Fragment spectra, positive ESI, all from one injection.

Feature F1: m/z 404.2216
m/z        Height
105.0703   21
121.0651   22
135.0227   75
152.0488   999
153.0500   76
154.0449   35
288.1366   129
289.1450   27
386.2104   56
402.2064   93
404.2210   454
Tentative formulas, best first: C18H34N3O5S+ (85% of fragment height). The first would be C18H33N3O5S as [M+H]+. Under C18H34N3O5S+: main product ions: 386.2104 C18H32N3O4S+, 288.1366 C12H22N3O3S+. Retention time: 2.8 min.

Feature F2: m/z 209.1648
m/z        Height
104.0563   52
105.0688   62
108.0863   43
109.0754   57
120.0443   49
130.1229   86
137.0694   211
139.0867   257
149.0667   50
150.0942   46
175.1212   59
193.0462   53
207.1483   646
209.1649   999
Ion formula probably C12H21N2O+. Retention time: 2.8 min.

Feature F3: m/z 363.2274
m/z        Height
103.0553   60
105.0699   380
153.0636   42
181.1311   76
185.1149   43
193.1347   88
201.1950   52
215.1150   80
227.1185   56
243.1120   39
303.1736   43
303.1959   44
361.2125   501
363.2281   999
Fragments with one fitting formula: 105.0699 C8H9+. Tentative formulas, best first: C20H31N2O4+ (45% of fragment height). Retention time: 2.8 min.

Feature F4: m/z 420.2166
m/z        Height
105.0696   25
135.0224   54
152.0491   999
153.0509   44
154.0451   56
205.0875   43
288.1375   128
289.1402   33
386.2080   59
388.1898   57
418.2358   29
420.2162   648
Tentative formulas, best first: C18H34N3O6S+ (82% of fragment height). Retention time: 2.8 min.

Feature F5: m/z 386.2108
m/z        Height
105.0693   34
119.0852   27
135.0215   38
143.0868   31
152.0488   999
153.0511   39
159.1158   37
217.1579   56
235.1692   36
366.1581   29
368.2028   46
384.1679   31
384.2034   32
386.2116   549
Ion formula probably C18H32N3O4S+. (p = 0.58). Retention time: 2.8 min.
Peaks:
m/z 217.1579 C15H21O+
m/z 386.2116 C18H32N3O4S+ (precursor)

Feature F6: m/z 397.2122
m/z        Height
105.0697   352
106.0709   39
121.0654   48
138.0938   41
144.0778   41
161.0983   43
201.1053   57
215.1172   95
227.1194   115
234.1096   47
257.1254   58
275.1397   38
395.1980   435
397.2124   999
Likely formula C23H28N2O4 ([M+H]+, ion C23H29N2O4+). Retention time: 2.8 min.

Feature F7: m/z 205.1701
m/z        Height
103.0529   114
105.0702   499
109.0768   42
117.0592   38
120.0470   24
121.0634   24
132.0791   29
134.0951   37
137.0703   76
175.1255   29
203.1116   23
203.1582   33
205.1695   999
Fragments with one fitting formula: 105.0702 C8H9+. Tentative formulas, best first: C13H21N2+ (24% of fragment height). Retention time: 2.8 min.

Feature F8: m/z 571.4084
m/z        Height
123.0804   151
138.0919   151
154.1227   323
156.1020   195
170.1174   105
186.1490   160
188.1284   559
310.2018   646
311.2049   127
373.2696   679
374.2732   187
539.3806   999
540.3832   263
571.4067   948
[M+H]+ of C29H54N4O7; a weak lead is CCC(C)C(C(CC(=O)N1CCCC1C(OC)C(C)C(=O)O)OC)N(C)C(=O)C(NC(=O)C(C)N(C)C)C(C)C or something close to it. Class: Peptidomimetics. (p = 0.50). Retention time: 2.8 min.
Peaks:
m/z 123.0804 C8H11O+
m/z 138.0919 C8H12NO+
m/z 154.1227 C9H16NO+
m/z 156.1020 C8H14NO2+
m/z 170.1174 C9H16NO2+
m/z 186.1490 C10H20NO2+
m/z 188.1284 C9H18NO3+
m/z 310.2018 C17H28NO4+
m/z 373.2696 C19H37N2O5+
m/z 539.3806 C28H51N4O6+ (CH4O lost)
m/z 571.4067 C29H55N4O7+ (precursor)

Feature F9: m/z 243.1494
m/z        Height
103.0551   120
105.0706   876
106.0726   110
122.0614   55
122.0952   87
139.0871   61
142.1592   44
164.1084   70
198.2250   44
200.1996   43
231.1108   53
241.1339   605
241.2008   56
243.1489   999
Likely formula C15H18N2O ([M+H]+, ion C15H19N2O+). (p = 0.86). Retention time: 2.8 min.
Peaks:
m/z 103.0551 C8H7+
m/z 105.0706 C8H9+
m/z 139.0871 C7H11N2O+
m/z 243.1489 C15H19N2O+ (precursor)

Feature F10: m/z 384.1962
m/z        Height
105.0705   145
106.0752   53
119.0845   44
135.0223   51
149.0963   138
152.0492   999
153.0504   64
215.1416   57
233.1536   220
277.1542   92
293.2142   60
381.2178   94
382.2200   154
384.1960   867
Fragments with one fitting formula: 149.0963 C10H13O+, 105.0705 C8H9+. Retention time: 2.8 min.

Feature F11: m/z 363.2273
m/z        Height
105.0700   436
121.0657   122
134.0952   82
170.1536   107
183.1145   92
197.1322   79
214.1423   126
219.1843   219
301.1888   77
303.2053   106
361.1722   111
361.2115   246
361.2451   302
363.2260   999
Precursor loses C2H4O2 to 303.2053. Fragments with one fitting formula: 105.0700 C8H9+. Retention time: 2.8 min.

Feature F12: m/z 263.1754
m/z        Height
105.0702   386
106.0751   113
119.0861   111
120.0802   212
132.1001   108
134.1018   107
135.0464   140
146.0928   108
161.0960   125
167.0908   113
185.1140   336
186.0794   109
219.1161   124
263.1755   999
Likely formula C15H22N2O2 ([M+H]+, ion C15H23N2O2+). Retention time: 2.8 min.

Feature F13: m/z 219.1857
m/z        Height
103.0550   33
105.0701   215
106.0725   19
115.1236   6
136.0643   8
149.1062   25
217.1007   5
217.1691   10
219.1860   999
Likely formula C14H22N2 ([M+H]+, ion C14H23N2+). Class: Benzene and substituted derivatives. (p = 0.90). Retention time: 2.9 min.
Peaks:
m/z 103.0550 C8H7+
m/z 105.0701 C8H9+
m/z 219.1860 C14H23N2+ (precursor)

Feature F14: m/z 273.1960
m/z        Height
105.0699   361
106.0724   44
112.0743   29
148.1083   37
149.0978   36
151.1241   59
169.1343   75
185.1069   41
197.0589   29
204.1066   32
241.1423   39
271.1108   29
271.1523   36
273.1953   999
Likely formula C17H24N2O ([M+H]+, ion C17H25N2O+). (p = 0.80). Retention time: 2.9 min.
Peaks:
m/z 105.0699 C8H9+
m/z 169.1343 C9H17N2O+
m/z 185.1069 C12H13N2+ (C5H12O lost)
m/z 273.1953 C17H25N2O+ (precursor)

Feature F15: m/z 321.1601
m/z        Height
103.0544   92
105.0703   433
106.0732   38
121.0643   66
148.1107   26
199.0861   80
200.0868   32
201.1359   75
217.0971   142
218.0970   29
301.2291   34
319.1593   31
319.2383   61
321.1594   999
Likely formula C20H20N2O2 ([M+H]+, ion C20H21N2O2+). (p = 0.84). Retention time: 2.9 min.
Peaks:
m/z 103.0544 C8H7+
m/z 105.0703 C8H9+
m/z 121.0643 C8H9O+
m/z 199.0861 C12H11N2O+
m/z 217.0971 C12H13N2O2+
m/z 218.0970 C16H12N+
m/z 321.1594 C20H21N2O2+ (precursor)

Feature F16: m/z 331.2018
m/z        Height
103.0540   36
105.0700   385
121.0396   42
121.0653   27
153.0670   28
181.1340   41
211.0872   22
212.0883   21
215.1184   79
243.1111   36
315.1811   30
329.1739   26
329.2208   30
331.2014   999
Likely formula C19H26N2O3 ([M+H]+, ion C19H27N2O3+). (p = 0.83). Retention time: 2.9 min.
Peaks:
m/z 103.0540 C8H7+
m/z 105.0700 C8H9+
m/z 121.0396 C6H5N2O+
m/z 121.0653 C8H9O+
m/z 181.1340 C10H17N2O+
m/z 215.1184 C13H15N2O+
m/z 331.2014 C19H27N2O3+ (precursor)

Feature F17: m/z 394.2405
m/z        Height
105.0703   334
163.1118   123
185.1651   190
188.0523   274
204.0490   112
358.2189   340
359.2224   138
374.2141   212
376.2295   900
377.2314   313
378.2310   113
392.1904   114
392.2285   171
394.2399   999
Ion formula probably C22H36NO3S+. A better scan would help confirm this. (p = 0.82). Retention time: 2.9 min.
Peaks:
m/z 105.0703 C8H9+
m/z 163.1118 C11H15O+
m/z 188.0523 C11H10NS+
m/z 358.2189 C22H32NOS+ (2 H2O lost)
m/z 376.2295 C22H34NO2S+ (H2O lost)
m/z 394.2399 C22H36NO3S+ (precursor)

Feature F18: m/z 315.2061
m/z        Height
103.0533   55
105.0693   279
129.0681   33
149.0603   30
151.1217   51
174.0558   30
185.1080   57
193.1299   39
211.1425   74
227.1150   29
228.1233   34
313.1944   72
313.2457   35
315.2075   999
Likely formula C19H26N2O2 ([M+H]+, ion C19H27N2O2+). A better scan would help confirm this. (p = 0.77). Retention time: 2.9 min.
Peaks:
m/z 103.0533 C8H7+
m/z 105.0693 C8H9+
m/z 149.0603 C9H9O2+
m/z 174.0558 C10H8NO2+
m/z 185.1080 C12H13N2+
m/z 315.2075 C19H27N2O2+ (precursor)

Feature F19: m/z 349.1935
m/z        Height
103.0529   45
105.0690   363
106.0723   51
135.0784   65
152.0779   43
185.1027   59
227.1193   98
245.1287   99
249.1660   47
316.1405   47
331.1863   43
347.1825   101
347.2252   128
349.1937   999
Unknown. Retention time: 3.0 min.

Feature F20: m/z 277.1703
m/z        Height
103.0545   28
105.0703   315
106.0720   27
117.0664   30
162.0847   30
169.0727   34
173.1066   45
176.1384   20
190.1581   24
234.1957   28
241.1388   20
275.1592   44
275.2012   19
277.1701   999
Ion formula probably C19H21N2+. (p = 0.87). Retention time: 3.0 min.
Peaks:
m/z 103.0545 C8H7+
m/z 105.0703 C8H9+
m/z 173.1066 C11H13N2+
m/z 277.1701 C19H21N2+ (precursor)

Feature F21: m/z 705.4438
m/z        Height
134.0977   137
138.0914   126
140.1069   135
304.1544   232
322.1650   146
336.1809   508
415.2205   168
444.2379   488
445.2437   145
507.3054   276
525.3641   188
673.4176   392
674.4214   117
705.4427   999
Precursor loses CH4O to 673.4176. Fragments with one fitting formula: 140.1069 C8H14NO+, 138.0914 C8H12NO+. Tentative formulas, best first: C37H61N4O9+ (91% of fragment height). Retention time: 3.0 min.

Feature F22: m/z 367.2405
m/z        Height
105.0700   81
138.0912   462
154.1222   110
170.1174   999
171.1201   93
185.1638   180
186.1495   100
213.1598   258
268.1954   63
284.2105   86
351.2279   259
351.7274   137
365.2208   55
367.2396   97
Fragments with one fitting formula: 170.1174 C9H16NO2+, 138.0912 C8H12NO+, 105.0700 C8H9+. Retention time: 3.1 min.

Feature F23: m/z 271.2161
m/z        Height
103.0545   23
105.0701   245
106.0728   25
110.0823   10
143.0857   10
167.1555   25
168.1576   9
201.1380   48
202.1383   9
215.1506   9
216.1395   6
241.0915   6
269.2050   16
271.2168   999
Ion formula probably C18H27N2+. A better scan would help confirm this. (p = 0.88). Retention time: 3.1 min.
Peaks:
m/z 103.0545 C8H7+
m/z 105.0701 C8H9+
m/z 143.0857 C11H11+
m/z 201.1380 C13H17N2+ (C5H10 lost)
m/z 271.2168 C18H27N2+ (precursor)
Structure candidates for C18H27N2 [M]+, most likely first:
0.22 2-ethyl-1-pentyl-3-[(1R)-1-phenylethyl]imidazol-3-ium, CCCCCn1cc[n+](C(C)c2ccccc2)c1CC
0.78 not listed

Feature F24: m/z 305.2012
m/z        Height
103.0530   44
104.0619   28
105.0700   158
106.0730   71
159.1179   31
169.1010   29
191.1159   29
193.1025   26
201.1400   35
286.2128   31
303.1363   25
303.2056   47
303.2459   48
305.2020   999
Likely formula C21H24N2 ([M+H]+, ion C21H25N2+). Retention time: 3.1 min.

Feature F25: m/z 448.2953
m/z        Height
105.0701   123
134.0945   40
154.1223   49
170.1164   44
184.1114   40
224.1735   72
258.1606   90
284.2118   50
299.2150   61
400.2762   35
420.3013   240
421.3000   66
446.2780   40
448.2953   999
Precursor loses CO to 420.3013. Fragments with one fitting formula: 105.0701 C8H9+. Retention time: 3.2 min.

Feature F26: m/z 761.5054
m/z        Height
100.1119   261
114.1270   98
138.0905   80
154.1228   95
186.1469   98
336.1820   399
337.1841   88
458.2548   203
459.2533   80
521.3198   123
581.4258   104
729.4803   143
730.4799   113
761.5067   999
Precursor loses CH4O to 729.4803. Fragments with one fitting formula: 154.1228 C9H16NO+, 100.1119 C6H14N+. Retention time: 3.2 min.

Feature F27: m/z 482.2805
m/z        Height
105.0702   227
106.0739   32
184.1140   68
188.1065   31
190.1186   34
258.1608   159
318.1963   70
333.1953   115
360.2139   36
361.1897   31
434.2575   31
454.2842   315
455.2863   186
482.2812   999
Ion formula probably C31H36N3O2+. (p = 0.50). Retention time: 3.2 min.
Peaks:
m/z 105.0702 C8H9+
m/z 188.1065 C12H14NO+
m/z 258.1608 C15H20N3O+
m/z 318.1963 C21H24N3+
m/z 333.1953 C22H25N2O+
m/z 361.1897 C23H25N2O2+
m/z 434.2575 C30H32N3+ (CH4O2 lost)
m/z 454.2842 C30H36N3O+ (CO lost)
m/z 482.2812 C31H36N3O2+ (precursor)
Structure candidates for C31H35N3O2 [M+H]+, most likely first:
0.18 O=C1C(Cc2ccccc2)NC(=O)C2(CCN(CCc3ccccc3)CC2)N1CCc1ccccc1
0.82 not listed

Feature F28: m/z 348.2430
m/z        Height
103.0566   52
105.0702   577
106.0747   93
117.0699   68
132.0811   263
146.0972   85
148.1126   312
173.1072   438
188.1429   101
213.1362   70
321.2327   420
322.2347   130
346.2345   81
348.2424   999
Likely formula C23H29N3 ([M+H]+, ion C23H30N3+). (p = 0.73). Retention time: 3.2 min.
Peaks:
m/z 105.0702 C8H9+
m/z 117.0699 C9H9+
m/z 132.0811 C9H10N+
m/z 146.0972 C10H12N+
m/z 148.1126 C10H14N+
m/z 173.1072 C11H13N2+
m/z 188.1429 C13H18N+
m/z 321.2327 C22H29N2+ (HCN lost)
m/z 348.2424 C23H30N3+ (precursor)

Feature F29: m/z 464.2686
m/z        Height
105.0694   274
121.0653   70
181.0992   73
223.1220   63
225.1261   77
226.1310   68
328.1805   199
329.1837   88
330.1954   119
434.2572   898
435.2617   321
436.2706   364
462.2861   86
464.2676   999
Precursor loses CH2O to 434.2572. Fragments with one fitting formula: 121.0653 C8H9O+, 105.0694 C8H9+. Retention time: 3.2 min.

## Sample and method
Species: Cyanobacteria
Acquired on: maXis
Data set: Cyanobacteria Plate 32 33 34
